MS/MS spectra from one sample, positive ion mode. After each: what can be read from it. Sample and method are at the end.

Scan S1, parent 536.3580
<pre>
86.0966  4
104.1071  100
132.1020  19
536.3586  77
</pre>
Likely LDGCC 20:5, CCC=CCC=CCC=CCC=CCC=CCCCC(=O)OCC(O)COC(OCC[N+](C)(C)C)C(=O)[O-] or a close isomer (C30H49NO7, [M+H]+). This scan alone may not settle the call. Eluted at 597 s.
Chance of each structure for C30H49NO7 [M+H]+: 22% LDGCC 20:5, CCC=CCC=CCC=CCC=CCC=CCCCC(=O)OCC(O)COC(OCC[N+](C)(C)C)C(=O)[O-] | 78% none of these
Annotated peaks: 104.1071: C5H14NO+ | 132.1020: C6H14NO2+ | 536.3586: C30H50NO7+ (precursor)

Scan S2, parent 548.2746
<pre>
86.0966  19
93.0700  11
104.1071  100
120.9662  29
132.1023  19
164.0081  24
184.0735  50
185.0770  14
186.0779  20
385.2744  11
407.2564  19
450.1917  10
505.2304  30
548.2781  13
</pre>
Tentative composition C27H44NNaO7P+. Likely class: Glycerophospholipids. Another ion of the same compound would help confirm this. Eluted at 596 s.
Annotated peaks: 86.0966: C5H12N+ | 93.0700: C7H9+ | 104.1071: C5H14NO+ | 132.1023: C6H14NO2+ | 164.0081: C2H8NNaO4P+ | 385.2744: C25H37O3+ | 548.2781: C27H44NNaO7P+ (precursor)

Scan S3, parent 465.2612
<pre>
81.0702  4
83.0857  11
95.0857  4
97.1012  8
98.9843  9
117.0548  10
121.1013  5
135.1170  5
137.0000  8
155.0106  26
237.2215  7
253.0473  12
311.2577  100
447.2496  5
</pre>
Tentative composition C22H42O8P+. Eluted at 595 s.
Annotated peaks: 81.0702: C6H9+ | 83.0857: C6H11+ | 97.1012: C7H13+ | 98.9843: H4O4P+ | 117.0548: C5H9O3+ | 121.1013: C9H13+ | 135.1170: C10H15+ | 137.0000: C3H6O4P+ | 155.0106: C3H8O5P+ | 237.2215: C16H29O+ | 253.0473: C8H14O7P+ | 311.2577: C19H35O3+ | 447.2496: C22H40O7P+ (loss of H2O)

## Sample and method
Source given for the study: environmental samples
MS platform: Q Exactive
Sample: method: C18 reverse phase, positive ESI, Q Exactive; latitude and longitude as deposited: 34.85 N, 121.54 W; material: seawater dissolved organic matter; extract: PPL solid-phase extraction, methanol elution
Data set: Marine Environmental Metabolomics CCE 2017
